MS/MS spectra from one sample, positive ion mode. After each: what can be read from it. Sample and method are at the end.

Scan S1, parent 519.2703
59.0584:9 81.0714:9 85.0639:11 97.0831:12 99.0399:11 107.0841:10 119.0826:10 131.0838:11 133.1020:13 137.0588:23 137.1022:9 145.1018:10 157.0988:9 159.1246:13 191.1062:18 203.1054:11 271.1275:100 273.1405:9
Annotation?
Best ion formula, uncertain: C30H40NaO6+. (p = 0.57). Elutes at 16.9 min.
Peak formulas, by exact mass: 85.0639: C5H9O+ | 99.0399: C3H8NaO2+ | 107.0841: C8H11+ | 131.0838: C10H11+ | 137.0588: C8H9O2+ | 191.1062: C12H15O2+ | 203.1054: C13H15O2+ | 271.1275: C15H20NaO3+

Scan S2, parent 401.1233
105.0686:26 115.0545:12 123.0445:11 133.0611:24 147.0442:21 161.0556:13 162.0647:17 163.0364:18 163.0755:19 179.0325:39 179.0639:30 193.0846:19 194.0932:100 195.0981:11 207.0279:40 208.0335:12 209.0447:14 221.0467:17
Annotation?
Fragments with one fitting formula: 123.0445 C7H7O2+, 115.0545 C9H7+. Formula candidates: C22H17N4O4+ (94% of fragment height). Elutes at 16.9 min.

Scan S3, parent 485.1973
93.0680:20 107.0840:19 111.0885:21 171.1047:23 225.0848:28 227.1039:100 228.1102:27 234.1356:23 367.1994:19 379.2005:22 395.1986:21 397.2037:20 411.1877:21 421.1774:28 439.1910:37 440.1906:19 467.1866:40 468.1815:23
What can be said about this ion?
Neutral losses: H2O to 467.1866, CH2O2 to 439.1910. Elutes at 16.9 min.

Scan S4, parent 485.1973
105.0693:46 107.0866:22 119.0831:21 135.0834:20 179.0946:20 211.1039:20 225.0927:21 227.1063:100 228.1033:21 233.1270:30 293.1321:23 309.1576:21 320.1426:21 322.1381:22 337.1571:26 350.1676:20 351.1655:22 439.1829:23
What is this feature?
Fragments with one fitting formula: 105.0693 C8H9+. Elutes at 16.9 min.

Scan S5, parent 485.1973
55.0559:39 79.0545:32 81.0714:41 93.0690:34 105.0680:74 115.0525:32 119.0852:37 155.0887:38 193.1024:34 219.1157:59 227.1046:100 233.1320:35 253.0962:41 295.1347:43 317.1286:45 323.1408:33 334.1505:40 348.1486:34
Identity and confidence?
Fragments with one fitting formula: 119.0852 C9H11+, 93.0690 C7H9+, 79.0545 C6H7+. Elutes at 16.9 min.

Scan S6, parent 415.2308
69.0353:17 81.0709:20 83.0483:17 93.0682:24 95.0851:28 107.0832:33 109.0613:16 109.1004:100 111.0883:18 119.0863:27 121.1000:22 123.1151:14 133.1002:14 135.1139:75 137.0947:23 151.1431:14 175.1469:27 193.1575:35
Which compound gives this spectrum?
Likely formula C21H34O8 ([M+H]+, ion C21H35O8+). (p = 0.81). Elutes at 16.9 min.
Peak formulas, by exact mass: 83.0483: C5H7O+ | 93.0682: C7H9+ | 95.0851: C7H11+ | 109.1004: C8H13+ | 121.1000: C9H13+ | 123.1151: C9H15+ | 133.1002: C10H13+ | 137.0947: C9H13O+ | 175.1469: C13H19+ | 193.1575: C13H21O+

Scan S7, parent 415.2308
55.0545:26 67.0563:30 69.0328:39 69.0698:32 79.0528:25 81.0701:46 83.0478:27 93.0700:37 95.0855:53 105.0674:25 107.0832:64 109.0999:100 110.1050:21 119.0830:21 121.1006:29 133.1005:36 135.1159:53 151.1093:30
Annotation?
Likely formula C21H34O8 ([M+H]+, ion C21H35O8+). (p = 0.79). Elutes at 16.9 min.
Peak formulas, by exact mass: 55.0545: C4H7+ | 69.0328: C4H5O+ | 69.0698: C5H9+ | 79.0528: C6H7+ | 81.0701: C6H9+ | 83.0478: C5H7O+ | 93.0700: C7H9+ | 95.0855: C7H11+ | 109.0999: C8H13+ | 121.1006: C9H13+ | 133.1005: C10H13+ | 135.1159: C10H15+

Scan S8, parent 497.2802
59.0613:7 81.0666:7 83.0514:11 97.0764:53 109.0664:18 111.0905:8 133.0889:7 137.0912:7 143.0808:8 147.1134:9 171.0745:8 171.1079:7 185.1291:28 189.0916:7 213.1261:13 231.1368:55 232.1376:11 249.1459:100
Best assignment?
The ion at 249.1459 would be the monomer if this is a proton-bound dimer. Fragments with one fitting formula: 97.0764 C5H9N2+, 59.0613 C2H7N2+. Elutes at 16.9 min.

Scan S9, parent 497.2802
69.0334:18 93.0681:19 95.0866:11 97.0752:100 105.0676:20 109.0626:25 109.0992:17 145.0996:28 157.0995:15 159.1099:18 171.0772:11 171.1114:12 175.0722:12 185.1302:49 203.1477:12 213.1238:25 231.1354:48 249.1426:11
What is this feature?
Fragments with one fitting formula: 97.0752 C5H9N2+. Elutes at 16.9 min.

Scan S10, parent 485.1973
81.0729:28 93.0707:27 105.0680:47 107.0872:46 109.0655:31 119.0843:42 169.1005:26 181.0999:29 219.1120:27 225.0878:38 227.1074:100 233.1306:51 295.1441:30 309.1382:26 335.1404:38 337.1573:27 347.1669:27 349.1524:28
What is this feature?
Fragments with one fitting formula: 169.1005 C13H13+, 109.0655 C7H9O+. Elutes at 17.0 min.

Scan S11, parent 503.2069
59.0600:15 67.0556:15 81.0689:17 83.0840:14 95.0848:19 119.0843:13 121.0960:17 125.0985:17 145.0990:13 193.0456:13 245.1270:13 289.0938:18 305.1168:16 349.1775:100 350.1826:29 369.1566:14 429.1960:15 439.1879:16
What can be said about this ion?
Fragments with one fitting formula: 121.0960 C4H13N2O2+, 95.0848 C7H11+, 83.0840 C6H11+, 59.0600 C2H7N2+. Elutes at 17.0 min.

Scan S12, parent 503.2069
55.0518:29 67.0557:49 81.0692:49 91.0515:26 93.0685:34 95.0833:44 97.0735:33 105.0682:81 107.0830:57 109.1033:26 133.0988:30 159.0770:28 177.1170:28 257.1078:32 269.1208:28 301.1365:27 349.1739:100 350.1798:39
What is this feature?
Fragments with one fitting formula: 81.0692 C6H9+. Elutes at 17.0 min.

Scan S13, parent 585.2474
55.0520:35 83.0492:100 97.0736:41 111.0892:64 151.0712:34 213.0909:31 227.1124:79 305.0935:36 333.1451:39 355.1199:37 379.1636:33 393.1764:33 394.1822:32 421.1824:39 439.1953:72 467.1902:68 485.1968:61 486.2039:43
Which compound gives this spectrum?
Formula candidates: C33H39ClN2NaO4+ (96% of fragment height). Elutes at 17.0 min.

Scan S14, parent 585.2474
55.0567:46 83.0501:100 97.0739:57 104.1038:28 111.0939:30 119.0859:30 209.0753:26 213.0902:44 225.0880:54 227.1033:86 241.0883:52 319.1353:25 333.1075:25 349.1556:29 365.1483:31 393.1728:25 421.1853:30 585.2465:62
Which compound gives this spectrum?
Fragments with one fitting formula: 119.0859 C9H11+. Elutes at 17.0 min.

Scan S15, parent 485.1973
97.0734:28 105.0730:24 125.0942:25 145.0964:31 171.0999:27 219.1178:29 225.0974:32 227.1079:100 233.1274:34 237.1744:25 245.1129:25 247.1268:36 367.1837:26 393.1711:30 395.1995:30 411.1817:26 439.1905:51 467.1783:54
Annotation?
Neutral losses: CH2O2 to 439.1905. Elutes at 17.0 min.

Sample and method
Organism: Sarcandra hainanensis
MS platform: 6520B Q-TOF LC/MS
Preparation in this study: Plant extract analysed by UPLC-MS/MS on an Agilent 6520B Q-TOF in positive mode, with separate acquisitions for precursor ranges 200-400, 400-600 and 600-1000.
Material: plant extract
Dataset: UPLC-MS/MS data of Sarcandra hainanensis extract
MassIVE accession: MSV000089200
